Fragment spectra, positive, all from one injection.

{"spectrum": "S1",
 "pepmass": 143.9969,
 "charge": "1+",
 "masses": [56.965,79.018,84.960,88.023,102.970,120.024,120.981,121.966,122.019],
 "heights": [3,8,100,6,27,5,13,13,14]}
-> Reads as inorganic or metal-containing ion. Elutes at 8.3 min.

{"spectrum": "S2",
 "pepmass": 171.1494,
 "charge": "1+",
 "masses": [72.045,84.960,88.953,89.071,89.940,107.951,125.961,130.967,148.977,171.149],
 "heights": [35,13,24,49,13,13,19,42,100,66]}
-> Ion formula probably C9H19N2O+. Much of the strong signal is not assigned to this ion. Elutes at 8.3 min.

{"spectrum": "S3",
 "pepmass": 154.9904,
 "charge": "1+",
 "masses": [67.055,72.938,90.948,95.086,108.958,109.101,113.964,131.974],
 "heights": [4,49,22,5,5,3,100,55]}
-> Reads as inorganic or metal-containing ion. Elutes at 8.3 min.

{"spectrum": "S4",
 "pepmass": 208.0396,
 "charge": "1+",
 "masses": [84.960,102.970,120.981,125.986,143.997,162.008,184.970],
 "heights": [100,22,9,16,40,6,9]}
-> Likely calcium adduct ion: CaC7H10N3O2+. Elutes at 8.4 min.

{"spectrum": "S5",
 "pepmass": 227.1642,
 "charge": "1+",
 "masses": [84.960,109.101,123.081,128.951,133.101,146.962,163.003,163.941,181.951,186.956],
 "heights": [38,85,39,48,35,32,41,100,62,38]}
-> Ion formula probably C13H23O3+. Elutes at 8.4 min.
Peaks:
  m/z 109.101 C8H13+
  m/z 133.101 C10H13+ loss of C3H10O3

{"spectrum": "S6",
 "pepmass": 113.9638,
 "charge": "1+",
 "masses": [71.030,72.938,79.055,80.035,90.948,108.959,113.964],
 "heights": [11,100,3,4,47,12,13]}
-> Likely iron adduct ion: FeC2H4NO+. Elutes at 8.4 min.

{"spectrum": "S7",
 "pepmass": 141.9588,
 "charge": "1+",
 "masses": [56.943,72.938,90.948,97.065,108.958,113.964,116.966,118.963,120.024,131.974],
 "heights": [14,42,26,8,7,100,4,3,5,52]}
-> Reads as inorganic or metal-containing ion. Elutes at 8.4 min.

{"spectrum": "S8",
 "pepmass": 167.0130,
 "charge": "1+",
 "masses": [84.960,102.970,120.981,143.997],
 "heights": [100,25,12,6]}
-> Reads as inorganic or metal-containing ion. Elutes at 8.4 min.

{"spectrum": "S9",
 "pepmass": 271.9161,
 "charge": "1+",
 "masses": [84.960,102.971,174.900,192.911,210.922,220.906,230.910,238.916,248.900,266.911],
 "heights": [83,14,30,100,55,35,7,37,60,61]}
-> Reads as inorganic or metal-containing ion. Elutes at 8.5 min.

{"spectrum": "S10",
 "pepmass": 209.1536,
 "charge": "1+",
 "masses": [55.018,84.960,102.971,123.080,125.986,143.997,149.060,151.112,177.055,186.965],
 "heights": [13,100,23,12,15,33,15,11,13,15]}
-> Composition C13H21O2+; not identified further. This scan alone may not settle the call. Much of the strong signal is not assigned to this ion. Elutes at 8.5 min.

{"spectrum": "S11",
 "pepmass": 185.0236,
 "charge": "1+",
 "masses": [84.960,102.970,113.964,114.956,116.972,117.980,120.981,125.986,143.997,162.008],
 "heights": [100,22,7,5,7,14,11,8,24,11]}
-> Reads as inorganic or metal-containing ion. Elutes at 8.5 min.

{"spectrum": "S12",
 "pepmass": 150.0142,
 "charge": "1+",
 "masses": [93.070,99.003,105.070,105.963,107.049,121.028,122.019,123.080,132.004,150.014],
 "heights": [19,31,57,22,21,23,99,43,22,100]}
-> Precursor loses H2O to 132.004, CO to 122.019. Elutes at 8.5 min.

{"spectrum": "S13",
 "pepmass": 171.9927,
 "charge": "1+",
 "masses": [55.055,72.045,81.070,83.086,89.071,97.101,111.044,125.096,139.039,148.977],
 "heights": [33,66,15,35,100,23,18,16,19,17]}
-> Likely iron adduct ion: FeC4H8N2O2+. This scan alone may not settle the call. Elutes at 8.5 min.

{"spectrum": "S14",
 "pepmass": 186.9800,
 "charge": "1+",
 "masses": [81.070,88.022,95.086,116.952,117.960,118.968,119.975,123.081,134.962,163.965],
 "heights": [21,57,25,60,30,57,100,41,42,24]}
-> Reads as inorganic or metal-containing ion. Elutes at 8.6 min.

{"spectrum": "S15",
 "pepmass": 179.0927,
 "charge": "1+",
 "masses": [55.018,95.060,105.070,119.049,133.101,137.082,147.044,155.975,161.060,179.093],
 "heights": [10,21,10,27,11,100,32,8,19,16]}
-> C8H11N4O+; most likely C8H10N4O as [M+H]+. No structure assigned. This scan alone may not settle the call. Elutes at 8.6 min.
Peaks:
  m/z 55.018 C3H3O+
  m/z 95.060 C5H7N2+ loss of C3H4N2O
  m/z 137.082 C6H9N4+ loss of C2H2O
  m/z 179.093 C8H11N4O+ (precursor)

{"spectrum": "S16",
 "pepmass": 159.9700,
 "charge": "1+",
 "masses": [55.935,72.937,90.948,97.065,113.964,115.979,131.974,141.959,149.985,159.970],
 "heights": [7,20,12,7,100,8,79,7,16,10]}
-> Reads as inorganic or metal-containing ion. Elutes at 8.6 min.

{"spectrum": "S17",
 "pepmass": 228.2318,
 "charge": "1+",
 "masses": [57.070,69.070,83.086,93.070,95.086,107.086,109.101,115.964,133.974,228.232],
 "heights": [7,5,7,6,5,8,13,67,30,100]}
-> Ion formula probably C14H30NO+. This scan alone may not settle the call. Elutes at 8.6 min.

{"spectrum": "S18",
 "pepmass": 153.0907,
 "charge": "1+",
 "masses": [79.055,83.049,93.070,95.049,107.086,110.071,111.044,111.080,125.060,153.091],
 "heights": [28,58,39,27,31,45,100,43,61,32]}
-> Ion formula probably C9H13O2+. Elutes at 8.6 min.
Peaks:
  m/z 79.055 C6H7+ loss of C3H6O2
  m/z 83.049 C5H7O+ loss of C4H6O
  m/z 93.070 C7H9+ loss of C2H4O2
  m/z 95.049 C6H7O+ loss of C3H6O
  m/z 107.086 C8H11+ loss of CH2O2
  m/z 111.044 C6H7O2+ loss of C3H6
  m/z 111.080 C7H11O+ loss of C2H2O
  m/z 125.060 C7H9O2+ loss of C2H4
  m/z 153.091 C9H13O2+ (precursor)

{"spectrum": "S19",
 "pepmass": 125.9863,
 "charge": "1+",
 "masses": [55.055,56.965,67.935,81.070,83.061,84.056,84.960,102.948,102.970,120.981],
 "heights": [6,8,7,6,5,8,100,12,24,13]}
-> Reads as inorganic or metal-containing ion. Elutes at 8.6 min.

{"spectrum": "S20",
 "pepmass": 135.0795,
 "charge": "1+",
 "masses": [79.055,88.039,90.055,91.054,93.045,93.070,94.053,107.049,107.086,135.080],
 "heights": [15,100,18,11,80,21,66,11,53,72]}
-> Precursor loses CO to 107.086, C2H4 to 107.049, C2H2O to 93.070. Small ions: 107.086 C8H11+, 107.049 C7H7O+, 93.070 C7H9+, 93.045 C5H5N2+, 91.054 C7H7+, 79.055 C6H7+. Elutes at 8.7 min.

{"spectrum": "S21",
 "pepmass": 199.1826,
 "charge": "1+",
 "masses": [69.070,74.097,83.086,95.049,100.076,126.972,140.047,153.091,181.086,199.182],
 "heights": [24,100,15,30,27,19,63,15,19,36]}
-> Small ions: 100.076 C5H10NO+, 83.086 C6H11+, 74.097 C4H12N+, 69.070 C5H9+. Elutes at 8.7 min.

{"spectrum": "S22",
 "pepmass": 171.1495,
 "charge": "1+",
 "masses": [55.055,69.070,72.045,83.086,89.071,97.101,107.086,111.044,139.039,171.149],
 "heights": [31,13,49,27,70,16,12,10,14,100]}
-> [M+H]+ of C9H18N2O, probably 3-Cyclohexyl-1,1-dimethylurea, CN(C)C(=O)NC1CCCCC1. This scan alone may not settle the call. Elutes at 8.7 min.
Peaks:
  m/z 55.055 C4H7+
  m/z 69.070 C5H9+
  m/z 72.045 C3H6NO+ loss of C6H13N
  m/z 83.086 C6H11+ loss of C3H8N2O
  m/z 89.071 C3H9N2O+ loss of C6H10
  m/z 97.101 C7H13+ loss of C2H6N2O
  m/z 107.086 C8H11+ loss of CH8N2O
  m/z 171.149 C9H19N2O+ (precursor)
Candidates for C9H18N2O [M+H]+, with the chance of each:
  3-Cyclohexyl-1,1-dimethylurea, CN(C)C(=O)NC1CCCCC1: 0.71
  N,N,4,4,6-pentamethyl-5,6-dihydro-1,3-oxazin-2-amine, CC1CC(C)(C)N=C(N(C)C)O1: 0.03
  none of these: 0.26

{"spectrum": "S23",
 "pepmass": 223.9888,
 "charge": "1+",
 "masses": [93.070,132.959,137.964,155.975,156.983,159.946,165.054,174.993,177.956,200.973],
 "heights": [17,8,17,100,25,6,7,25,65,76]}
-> Reads as inorganic or metal-containing ion. Elutes at 8.7 min.

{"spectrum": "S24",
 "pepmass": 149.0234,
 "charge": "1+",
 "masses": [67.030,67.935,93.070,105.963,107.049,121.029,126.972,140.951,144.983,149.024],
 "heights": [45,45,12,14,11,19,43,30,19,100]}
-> Ion formula probably C8H5O3+. This scan alone may not settle the call. Much of the strong signal is not assigned to this ion. Elutes at 8.7 min.

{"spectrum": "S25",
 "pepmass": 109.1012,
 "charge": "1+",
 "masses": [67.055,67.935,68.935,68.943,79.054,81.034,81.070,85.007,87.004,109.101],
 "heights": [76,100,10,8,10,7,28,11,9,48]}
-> Composition C8H13+; not identified further. Elutes at 8.7 min.

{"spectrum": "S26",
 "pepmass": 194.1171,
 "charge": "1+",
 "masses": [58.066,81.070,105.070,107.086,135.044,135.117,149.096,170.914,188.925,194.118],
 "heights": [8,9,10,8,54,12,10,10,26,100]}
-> C11H16NO2+; most likely C11H15NO2 as [M+H]+. No structure assigned. Elutes at 8.7 min.
Peaks:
  m/z 58.066 C3H8N+
  m/z 81.070 C6H9+
  m/z 105.070 C8H9+ loss of C3H7NO2
  m/z 107.086 C8H11+ loss of C3H5NO2
  m/z 135.044 C8H7O2+ loss of C3H9N
  m/z 135.117 C10H15+ loss of CHNO2
  m/z 149.096 C10H13O+ loss of CH3NO
  m/z 194.118 C11H16NO2+ (precursor)

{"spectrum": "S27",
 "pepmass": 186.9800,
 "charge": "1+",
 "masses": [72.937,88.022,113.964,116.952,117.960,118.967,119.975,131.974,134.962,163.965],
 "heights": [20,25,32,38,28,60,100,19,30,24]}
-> Reads as inorganic or metal-containing ion. Elutes at 8.8 min.

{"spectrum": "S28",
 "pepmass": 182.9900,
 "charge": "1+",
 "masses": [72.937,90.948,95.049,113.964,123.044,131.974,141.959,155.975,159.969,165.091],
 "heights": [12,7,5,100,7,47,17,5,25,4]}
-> Reads as inorganic or metal-containing ion. Elutes at 8.8 min.

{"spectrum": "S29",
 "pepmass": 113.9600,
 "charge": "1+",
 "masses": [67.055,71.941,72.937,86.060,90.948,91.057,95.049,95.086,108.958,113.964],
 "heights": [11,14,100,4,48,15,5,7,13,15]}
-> Reads as inorganic or metal-containing ion. This scan alone may not settle the call. Elutes at 8.8 min.

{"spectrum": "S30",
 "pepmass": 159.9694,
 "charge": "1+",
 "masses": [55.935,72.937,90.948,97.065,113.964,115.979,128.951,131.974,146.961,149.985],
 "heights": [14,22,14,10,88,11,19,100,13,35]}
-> Reads as inorganic or metal-containing ion. Elutes at 8.8 min.

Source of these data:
Source: Homo sapiens
MS platform: Q Exactive
Sample: clinical group: healthy; method: C18 positive ESI, Q Exactive; extract: ethanol-water (9:1); material: vagina
Study: Amerindians UrbanizationGradient
Accession: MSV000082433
